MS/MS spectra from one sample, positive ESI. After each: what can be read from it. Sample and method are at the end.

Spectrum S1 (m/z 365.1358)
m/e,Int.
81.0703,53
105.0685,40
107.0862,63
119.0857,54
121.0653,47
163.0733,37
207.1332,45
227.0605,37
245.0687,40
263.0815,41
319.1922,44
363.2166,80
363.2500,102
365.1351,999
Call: Fragments with one fitting formula: 119.0857 C9H11+, 107.0862 C8H11+, 81.0703 C6H9+. It comes off at 7.2 min.

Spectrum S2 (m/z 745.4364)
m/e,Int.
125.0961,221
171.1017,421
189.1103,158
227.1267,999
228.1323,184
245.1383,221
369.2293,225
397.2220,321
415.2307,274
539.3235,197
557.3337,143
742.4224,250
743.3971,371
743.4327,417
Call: Tentative composition C38H65O14+. It comes off at 7.3 min.
Assigned peaks: 171.1017 = C9H15O3+ | 227.1267 = C12H19O4+ | 245.1383 = C12H21O5+ | 369.2293 = C20H33O6+ | 397.2220 = C21H33O7+ | 415.2307 = C21H35O8+ | 539.3235 = C29H47O9+ | 557.3337 = C29H49O10+

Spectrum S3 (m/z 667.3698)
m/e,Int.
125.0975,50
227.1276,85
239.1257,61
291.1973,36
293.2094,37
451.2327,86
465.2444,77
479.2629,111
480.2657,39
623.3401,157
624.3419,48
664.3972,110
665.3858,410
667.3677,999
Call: No confident match or formula. It comes off at 7.4 min.

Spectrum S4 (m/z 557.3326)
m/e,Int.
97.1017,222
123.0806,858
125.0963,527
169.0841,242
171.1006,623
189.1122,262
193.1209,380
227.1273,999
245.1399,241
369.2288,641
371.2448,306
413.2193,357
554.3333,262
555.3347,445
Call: Formula candidates: C29H49O10+ 0.84. The first would be C29H48O10 as [M+H]+. If C29H49O10+: assigned ions: 413.2193 C21H33O8+, 371.2448 C20H35O6+, 369.2288 C20H33O6+, 245.1399 C12H21O5+, 227.1273 C12H19O4+, 193.1209 C12H17O2+, 189.1122 C9H17O4+, 171.1006 C9H15O3+, 123.0806 C8H11O+, 97.1017 C7H13+. It comes off at 7.5 min.

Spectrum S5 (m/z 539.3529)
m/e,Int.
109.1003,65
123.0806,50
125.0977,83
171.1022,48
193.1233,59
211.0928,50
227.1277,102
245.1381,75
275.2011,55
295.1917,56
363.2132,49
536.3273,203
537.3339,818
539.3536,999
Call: Formula candidates: C25H51N2O10+ 0.41. It comes off at 7.5 min.

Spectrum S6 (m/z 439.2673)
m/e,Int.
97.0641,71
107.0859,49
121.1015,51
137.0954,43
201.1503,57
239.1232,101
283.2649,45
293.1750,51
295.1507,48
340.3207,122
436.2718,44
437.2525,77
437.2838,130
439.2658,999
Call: Fragments with one fitting formula: 121.1015 C9H13+, 107.0859 C8H11+. It comes off at 7.8 min.

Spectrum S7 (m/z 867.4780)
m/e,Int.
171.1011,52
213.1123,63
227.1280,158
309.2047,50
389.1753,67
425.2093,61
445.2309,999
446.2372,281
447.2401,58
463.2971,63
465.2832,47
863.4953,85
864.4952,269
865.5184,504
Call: Tentative composition C40H78NaO14P2+. This scan alone may not settle the call. It comes off at 8.1 min.
Assigned peaks: 171.1011 = C9H15O3+ | 213.1123 = C11H17O4+ | 227.1280 = C12H19O4+

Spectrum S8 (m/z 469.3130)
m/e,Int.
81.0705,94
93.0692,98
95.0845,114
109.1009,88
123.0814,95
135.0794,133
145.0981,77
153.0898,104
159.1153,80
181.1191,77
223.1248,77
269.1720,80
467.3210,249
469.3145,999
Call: Fragments with one fitting formula: 123.0814 C8H11O+, 109.1009 C8H13+, 81.0705 C6H9+. It comes off at 8.3 min.

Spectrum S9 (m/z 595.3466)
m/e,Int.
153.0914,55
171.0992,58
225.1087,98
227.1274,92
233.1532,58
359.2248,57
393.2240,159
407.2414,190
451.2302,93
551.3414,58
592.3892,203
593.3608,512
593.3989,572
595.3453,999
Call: No annotation. It comes off at 8.3 min.

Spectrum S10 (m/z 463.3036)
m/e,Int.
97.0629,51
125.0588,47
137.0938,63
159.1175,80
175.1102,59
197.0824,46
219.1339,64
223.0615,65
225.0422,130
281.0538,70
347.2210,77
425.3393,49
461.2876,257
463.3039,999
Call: Fragments with one fitting formula: 159.1175 C12H15+. It comes off at 8.3 min.

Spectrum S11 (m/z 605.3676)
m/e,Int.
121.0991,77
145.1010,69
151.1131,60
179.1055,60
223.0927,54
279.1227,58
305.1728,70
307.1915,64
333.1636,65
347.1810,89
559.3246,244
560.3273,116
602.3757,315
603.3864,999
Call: Neutral losses: C2H6O to 559.3246. Fragments with one fitting formula: 145.1010 C11H13+. It comes off at 8.4 min.

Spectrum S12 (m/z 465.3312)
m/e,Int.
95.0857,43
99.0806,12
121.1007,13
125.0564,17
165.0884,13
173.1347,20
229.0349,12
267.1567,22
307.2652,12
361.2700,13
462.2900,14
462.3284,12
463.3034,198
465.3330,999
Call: Tentative composition C29H46NaO3+. Another ion of the same compound would help confirm this. It comes off at 8.4 min.

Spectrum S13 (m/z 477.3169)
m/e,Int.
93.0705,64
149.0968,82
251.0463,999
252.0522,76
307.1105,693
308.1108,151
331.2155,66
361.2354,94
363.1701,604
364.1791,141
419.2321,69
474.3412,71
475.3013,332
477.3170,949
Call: Fragments with one fitting formula: 149.0968 C10H13O+, 93.0705 C7H9+. It comes off at 8.5 min.

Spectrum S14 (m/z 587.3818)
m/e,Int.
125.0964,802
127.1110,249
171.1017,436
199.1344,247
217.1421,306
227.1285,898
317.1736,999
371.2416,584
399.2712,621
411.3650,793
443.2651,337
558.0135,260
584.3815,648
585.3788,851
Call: No confident match or formula. It comes off at 8.6 min.

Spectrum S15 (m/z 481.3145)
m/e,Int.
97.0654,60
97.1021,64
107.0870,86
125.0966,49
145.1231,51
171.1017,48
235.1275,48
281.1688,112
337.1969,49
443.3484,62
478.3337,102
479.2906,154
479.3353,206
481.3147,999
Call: Tentative composition C25H46NaO7+. The call may need more than this one scan. It comes off at 8.7 min.

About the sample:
Sample origin: Homo sapiens
Instrument: maXis
Study design: Human fecal samples analysed by untargeted LC-MS metabolomics.
Preparation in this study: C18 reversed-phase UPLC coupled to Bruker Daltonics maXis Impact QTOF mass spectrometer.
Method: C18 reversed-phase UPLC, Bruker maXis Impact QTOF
Material: feces
Title: ONR - Human- QTOF
Tags: human, fecal
Repository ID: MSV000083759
